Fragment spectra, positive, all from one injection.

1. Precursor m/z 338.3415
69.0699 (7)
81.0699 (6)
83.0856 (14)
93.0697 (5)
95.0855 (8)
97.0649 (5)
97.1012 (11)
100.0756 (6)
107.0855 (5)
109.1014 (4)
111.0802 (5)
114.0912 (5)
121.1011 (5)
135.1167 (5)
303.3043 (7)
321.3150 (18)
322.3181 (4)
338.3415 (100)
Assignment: Likely formula C22H43NO ([M+H]+, ion C22H44NO+). tR 18.8 min.
Peaks: 69.0699: C5H9+; 81.0699: C6H9+; 83.0856: C6H11+; 93.0697: C7H9+; 95.0855: C7H11+; 97.0649: C6H9O+; 97.1012: C7H13+; 100.0756: C5H10NO+; 107.0855: C8H11+; 109.1014: C8H13+; 111.0802: C7H11O+; 114.0912: C6H12NO+; 121.1011: C9H13+; 135.1167: C10H15+; 303.3043: C22H39+ (H2O + NH3 lost); 321.3150: C22H41O+ (NH3 lost); 338.3415: precursor

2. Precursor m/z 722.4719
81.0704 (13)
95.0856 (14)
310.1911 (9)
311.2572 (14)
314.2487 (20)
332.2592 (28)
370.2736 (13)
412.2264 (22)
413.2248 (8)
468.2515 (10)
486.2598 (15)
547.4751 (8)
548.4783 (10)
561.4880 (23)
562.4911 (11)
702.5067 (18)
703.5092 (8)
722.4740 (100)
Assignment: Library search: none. No formula scored well. Fragments with one fitting formula: 95.0856 C7H11+, 81.0704 C6H9+. tR 18.7 min.

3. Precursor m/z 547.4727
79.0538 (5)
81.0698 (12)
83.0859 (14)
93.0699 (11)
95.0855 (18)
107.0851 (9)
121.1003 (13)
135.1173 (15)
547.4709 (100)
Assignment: Best ion formula, uncertain: C35H63O4+. tR 18.4 min.
Peaks: 79.0538: C6H7+; 81.0698: C6H9+; 83.0859: C6H11+; 93.0699: C7H9+; 95.0855: C7H11+; 107.0851: C8H11+; 121.1003: C9H13+; 135.1173: C10H15+; 547.4709: precursor

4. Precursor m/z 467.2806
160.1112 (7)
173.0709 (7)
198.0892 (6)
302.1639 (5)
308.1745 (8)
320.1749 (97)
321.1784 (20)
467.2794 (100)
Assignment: Likely formula C30H34N4O ([M+H]+, ion C30H35N4O+). tR 18.4 min.
Peaks: 160.1112: C11H14N+; 173.0709: C10H9N2O+; 308.1745: C19H22N3O+; 320.1749: C20H22N3O+; 467.2794: precursor

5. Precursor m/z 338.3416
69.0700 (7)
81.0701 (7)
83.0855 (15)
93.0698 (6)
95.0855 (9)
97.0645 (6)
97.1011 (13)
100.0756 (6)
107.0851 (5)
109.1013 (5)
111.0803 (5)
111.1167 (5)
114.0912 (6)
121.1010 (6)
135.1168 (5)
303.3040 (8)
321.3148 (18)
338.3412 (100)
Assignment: Likely formula C22H43NO ([M+H]+, ion C22H44NO+). Likely class: Fatty Acyls. tR 19.0 min.
Peaks: 69.0700: C5H9+; 81.0701: C6H9+; 83.0855: C6H11+; 93.0698: C7H9+; 95.0855: C7H11+; 97.0645: C6H9O+; 97.1011: C7H13+; 100.0756: C5H10NO+; 107.0851: C8H11+; 109.1013: C8H13+; 111.0803: C7H11O+; 111.1167: C8H15+; 114.0912: C6H12NO+; 121.1010: C9H13+; 135.1168: C10H15+; 303.3040: C22H39+ (H2O + NH3 lost); 321.3148: C22H41O+ (NH3 lost); 338.3412: precursor

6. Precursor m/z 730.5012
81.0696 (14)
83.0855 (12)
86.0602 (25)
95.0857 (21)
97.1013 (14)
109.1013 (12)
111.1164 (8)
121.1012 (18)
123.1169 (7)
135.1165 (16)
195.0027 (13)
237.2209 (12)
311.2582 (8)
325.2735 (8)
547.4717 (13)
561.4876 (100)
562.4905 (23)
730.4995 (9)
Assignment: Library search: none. No formula scored well. Fragments with one fitting formula: 135.1165 C10H15+, 123.1169 C9H15+, 121.1012 C9H13+, 111.1164 C8H15+, 109.1013 C8H13+, 97.1013 C7H13+, 95.0857 C7H11+, 86.0602 C4H8NO+, 83.0855 C6H11+, 81.0696 C6H9+. tR 18.5 min.

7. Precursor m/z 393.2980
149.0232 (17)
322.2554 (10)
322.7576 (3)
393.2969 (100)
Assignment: Best ion formula, uncertain: C22H42NaO4+. This scan alone may not settle the call. tR 18.7 min.

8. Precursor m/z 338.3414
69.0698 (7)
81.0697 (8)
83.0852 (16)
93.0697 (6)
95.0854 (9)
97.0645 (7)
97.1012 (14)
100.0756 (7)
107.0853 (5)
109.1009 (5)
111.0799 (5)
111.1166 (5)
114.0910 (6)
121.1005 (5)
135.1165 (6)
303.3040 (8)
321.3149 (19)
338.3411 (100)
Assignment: Likely formula C22H43NO ([M+H]+, ion C22H44NO+). Likely class: Fatty Acyls. tR 18.8 min.
Peaks: 69.0698: C5H9+; 81.0697: C6H9+; 83.0852: C6H11+; 93.0697: C7H9+; 95.0854: C7H11+; 97.0645: C6H9O+; 97.1012: C7H13+; 100.0756: C5H10NO+; 107.0853: C8H11+; 109.1009: C8H13+; 111.0799: C7H11O+; 111.1166: C8H15+; 114.0910: C6H12NO+; 121.1005: C9H13+; 135.1165: C10H15+; 303.3040: C22H39+ (H2O + NH3 lost); 321.3149: C22H41O+ (NH3 lost); 338.3411: precursor

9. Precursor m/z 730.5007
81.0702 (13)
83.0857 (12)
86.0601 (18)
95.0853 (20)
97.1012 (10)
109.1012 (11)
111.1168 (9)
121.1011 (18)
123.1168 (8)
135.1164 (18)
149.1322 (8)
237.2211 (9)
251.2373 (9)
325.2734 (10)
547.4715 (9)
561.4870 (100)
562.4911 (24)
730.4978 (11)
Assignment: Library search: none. Candidate ion formulas, none certain: C39H73NO9P+ (score 0.78, explains 93%). If right, neutral C39H72NO9P, [M+H]+. Assuming C39H73NO9P+: fragments: 561.4870 C36H65O4+, 547.4715 C35H63O4+, 325.2734 C20H37O3+, 251.2373 C17H31O+, 237.2211 C16H29O+, 149.1322 C11H17+, 135.1164 C10H15+, 123.1168 C9H15+, 121.1011 C9H13+, 111.1168 C8H15+, 109.1012 C8H13+, 97.1012 C7H13+, 95.0853 C7H11+, 86.0601 C4H8NO+, 83.0857 C6H11+, 81.0702 C6H9+. tR 18.6 min.

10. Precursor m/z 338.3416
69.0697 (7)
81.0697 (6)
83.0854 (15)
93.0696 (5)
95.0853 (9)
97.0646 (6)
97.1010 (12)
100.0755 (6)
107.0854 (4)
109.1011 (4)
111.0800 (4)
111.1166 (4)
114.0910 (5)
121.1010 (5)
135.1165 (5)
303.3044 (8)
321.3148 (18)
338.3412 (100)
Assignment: Likely formula C22H43NO ([M+H]+, ion C22H44NO+). Likely class: Fatty Acyls. tR 19.0 min.
Peaks: 69.0697: C5H9+; 81.0697: C6H9+; 83.0854: C6H11+; 93.0696: C7H9+; 95.0853: C7H11+; 97.0646: C6H9O+; 97.1010: C7H13+; 100.0755: C5H10NO+; 107.0854: C8H11+; 109.1011: C8H13+; 111.0800: C7H11O+; 111.1166: C8H15+; 114.0910: C6H12NO+; 121.1010: C9H13+; 135.1165: C10H15+; 303.3044: C22H39+ (H2O + NH3 lost); 321.3148: C22H41O+ (NH3 lost); 338.3412: precursor

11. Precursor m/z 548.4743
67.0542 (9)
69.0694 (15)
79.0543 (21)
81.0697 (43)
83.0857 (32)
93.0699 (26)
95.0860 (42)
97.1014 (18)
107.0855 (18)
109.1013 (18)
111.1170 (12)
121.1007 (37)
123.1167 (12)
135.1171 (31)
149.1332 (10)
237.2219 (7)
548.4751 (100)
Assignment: Best ion formula, uncertain: C35H63O4+. tR 18.4 min.

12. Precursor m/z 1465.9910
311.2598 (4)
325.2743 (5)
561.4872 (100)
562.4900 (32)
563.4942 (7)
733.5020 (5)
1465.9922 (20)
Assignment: Best ion formula, uncertain: C78H147O20P2+. This ion alone may not settle the call. Much of the strong signal is not assigned to this ion. tR 18.7 min.

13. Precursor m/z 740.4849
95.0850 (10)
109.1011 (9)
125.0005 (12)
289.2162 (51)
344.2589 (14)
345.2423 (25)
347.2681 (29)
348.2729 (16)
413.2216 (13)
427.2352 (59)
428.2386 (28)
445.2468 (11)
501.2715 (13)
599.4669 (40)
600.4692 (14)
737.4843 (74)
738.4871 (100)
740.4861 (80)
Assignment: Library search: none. No formula scored well. Losses from the precursor: C2H8NO4P to 599.4669. Fragments with one fitting formula: 109.1011 C8H13+, 95.0850 C7H11+. tR 19.1 min.

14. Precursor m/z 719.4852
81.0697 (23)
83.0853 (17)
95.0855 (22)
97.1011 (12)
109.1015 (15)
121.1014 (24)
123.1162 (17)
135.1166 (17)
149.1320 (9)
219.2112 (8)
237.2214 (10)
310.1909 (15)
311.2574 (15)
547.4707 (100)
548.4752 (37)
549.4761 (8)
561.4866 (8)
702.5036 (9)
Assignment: Best ion formula, uncertain: C38H72O10P+. tR 18.5 min.
Peaks: 81.0697: C6H9+; 83.0853: C6H11+; 95.0855: C7H11+; 97.1011: C7H13+; 109.1015: C8H13+; 121.1014: C9H13+; 123.1162: C9H15+; 135.1166: C10H15+; 149.1320: C11H17+; 219.2112: C16H27+; 237.2214: C16H29O+; 311.2574: C19H35O3+; 547.4707: C35H63O4+; 561.4866: C36H65O4+

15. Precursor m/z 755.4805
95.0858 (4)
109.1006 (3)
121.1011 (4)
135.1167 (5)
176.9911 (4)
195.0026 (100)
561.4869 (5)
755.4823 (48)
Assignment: Likely formula C39H73O10P ([M+Na]+, ion C39H73NaO10P+). tR 18.6 min.
Peaks: 95.0858: C7H11+; 135.1167: C10H15+; 195.0026: C3H9NaO6P+; 755.4823: precursor

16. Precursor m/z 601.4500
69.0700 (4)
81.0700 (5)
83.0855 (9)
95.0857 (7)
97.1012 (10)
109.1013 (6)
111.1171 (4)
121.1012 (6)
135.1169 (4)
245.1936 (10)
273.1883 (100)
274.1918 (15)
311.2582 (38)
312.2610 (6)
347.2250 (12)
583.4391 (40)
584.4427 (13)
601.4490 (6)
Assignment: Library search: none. Candidate ion formulas, none certain: C34H65O6S+ (score 0.18, explains 85%). Losses from the precursor: H2O to 583.4391. Fragments with one fitting formula: 121.1012 C9H13+, 109.1013 C8H13+, 97.1012 C7H13+, 95.0857 C7H11+, 83.0855 C6H11+. tR 18.9 min.

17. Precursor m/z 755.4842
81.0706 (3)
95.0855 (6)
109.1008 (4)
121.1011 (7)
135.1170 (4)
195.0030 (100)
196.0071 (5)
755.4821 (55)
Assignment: Likely formula C39H73O10P ([M+Na]+, ion C39H73NaO10P+). tR 18.5 min.
Peaks: 95.0855: C7H11+; 121.1011: C9H13+; 135.1170: C10H15+; 195.0030: C3H9NaO6P+; 755.4821: precursor

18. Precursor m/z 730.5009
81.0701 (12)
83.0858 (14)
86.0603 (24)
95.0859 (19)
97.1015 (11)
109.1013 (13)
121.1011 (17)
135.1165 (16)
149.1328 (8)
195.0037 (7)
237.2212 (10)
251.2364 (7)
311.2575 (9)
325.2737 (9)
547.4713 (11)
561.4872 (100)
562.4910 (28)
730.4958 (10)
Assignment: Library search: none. No formula scored well. Fragments with one fitting formula: 149.1328 C11H17+, 135.1165 C10H15+, 121.1011 C9H13+, 109.1013 C8H13+, 97.1015 C7H13+, 95.0859 C7H11+, 86.0603 C4H8NO+, 83.0858 C6H11+, 81.0701 C6H9+. tR 18.5 min.

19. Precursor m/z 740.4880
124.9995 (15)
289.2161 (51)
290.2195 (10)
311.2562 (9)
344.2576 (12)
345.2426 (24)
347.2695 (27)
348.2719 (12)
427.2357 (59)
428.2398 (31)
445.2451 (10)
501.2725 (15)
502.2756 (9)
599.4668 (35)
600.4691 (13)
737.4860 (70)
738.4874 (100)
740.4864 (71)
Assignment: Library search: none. No formula scored well. tR 19.0 min.

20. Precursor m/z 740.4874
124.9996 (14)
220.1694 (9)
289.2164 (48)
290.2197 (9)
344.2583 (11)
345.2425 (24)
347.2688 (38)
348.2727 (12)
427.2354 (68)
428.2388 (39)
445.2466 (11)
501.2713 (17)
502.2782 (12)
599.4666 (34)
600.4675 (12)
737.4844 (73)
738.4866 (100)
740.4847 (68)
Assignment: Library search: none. No formula scored well. tR 19.0 min.

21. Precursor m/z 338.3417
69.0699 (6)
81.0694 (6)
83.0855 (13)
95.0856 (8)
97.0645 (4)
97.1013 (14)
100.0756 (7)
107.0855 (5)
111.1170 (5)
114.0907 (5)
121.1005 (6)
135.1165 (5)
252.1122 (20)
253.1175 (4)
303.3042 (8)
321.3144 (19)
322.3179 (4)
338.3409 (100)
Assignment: A weak lead: FA 22:1 amide, C22H43NO, [M+H]+. tR 18.8 min.
Peaks: 69.0699: C5H9+; 81.0694: C6H9+; 83.0855: C6H11+; 95.0856: C7H11+; 97.0645: C6H9O+; 97.1013: C7H13+; 100.0756: C5H10NO+; 107.0855: C8H11+; 111.1170: C8H15+; 114.0907: C6H12NO+; 121.1005: C9H13+; 135.1165: C10H15+; 303.3042: C22H39+ (H2O + NH3 lost); 321.3144: C22H41O+ (NH3 lost); 338.3409: precursor

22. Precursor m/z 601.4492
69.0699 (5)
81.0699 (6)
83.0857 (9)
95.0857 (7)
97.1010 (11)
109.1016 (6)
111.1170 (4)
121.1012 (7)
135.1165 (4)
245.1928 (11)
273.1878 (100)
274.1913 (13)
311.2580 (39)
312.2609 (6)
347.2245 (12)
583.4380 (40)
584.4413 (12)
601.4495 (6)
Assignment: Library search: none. Candidate ion formulas, none certain: C34H65O6S+ (score 0.30, explains 83%). Losses from the precursor: H2O to 583.4380. Fragments with one fitting formula: 121.1012 C9H13+, 109.1016 C8H13+, 97.1010 C7H13+, 95.0857 C7H11+, 83.0857 C6H11+, 81.0699 C6H9+. tR 18.8 min.

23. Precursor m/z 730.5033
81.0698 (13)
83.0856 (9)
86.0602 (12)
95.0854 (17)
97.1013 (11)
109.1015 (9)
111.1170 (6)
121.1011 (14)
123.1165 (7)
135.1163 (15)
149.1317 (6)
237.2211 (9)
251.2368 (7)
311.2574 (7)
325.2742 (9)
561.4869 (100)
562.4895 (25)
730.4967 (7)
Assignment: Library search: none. No formula scored well. Fragments with one fitting formula: 135.1163 C10H15+, 123.1165 C9H15+, 121.1011 C9H13+, 111.1170 C8H15+, 109.1015 C8H13+, 97.1013 C7H13+, 95.0854 C7H11+, 86.0602 C4H8NO+, 83.0856 C6H11+, 81.0698 C6H9+. tR 18.6 min.

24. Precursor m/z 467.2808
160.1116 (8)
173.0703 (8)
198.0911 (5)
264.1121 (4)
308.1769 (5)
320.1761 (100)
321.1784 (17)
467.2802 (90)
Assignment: Likely formula C30H34N4O ([M+H]+, ion C30H35N4O+). tR 18.5 min.
Peaks: 160.1116: C11H14N+; 173.0703: C10H9N2O+; 198.0911: C13H12NO+; 320.1761: C20H22N3O+; 467.2802: precursor

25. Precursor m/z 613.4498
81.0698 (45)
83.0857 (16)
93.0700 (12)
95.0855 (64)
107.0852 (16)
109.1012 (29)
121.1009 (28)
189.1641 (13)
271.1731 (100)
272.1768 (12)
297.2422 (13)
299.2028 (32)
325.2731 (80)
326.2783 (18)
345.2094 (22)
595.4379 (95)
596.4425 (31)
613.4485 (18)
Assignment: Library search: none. Candidate ion formulas, none certain: C35H65O6S+ (score 0.13, explains 88%). Fragments with one fitting formula: 121.1009 C9H13+, 109.1012 C8H13+, 107.0852 C8H11+, 95.0855 C7H11+, 93.0700 C7H9+, 83.0857 C6H11+, 81.0698 C6H9+. tR 18.8 min.

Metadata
Sample origin: Pseudoalteromonas
MS platform: impact II
Material: bacterial culture from coral isolate
Extract: dried (lyophilized) material
Accession: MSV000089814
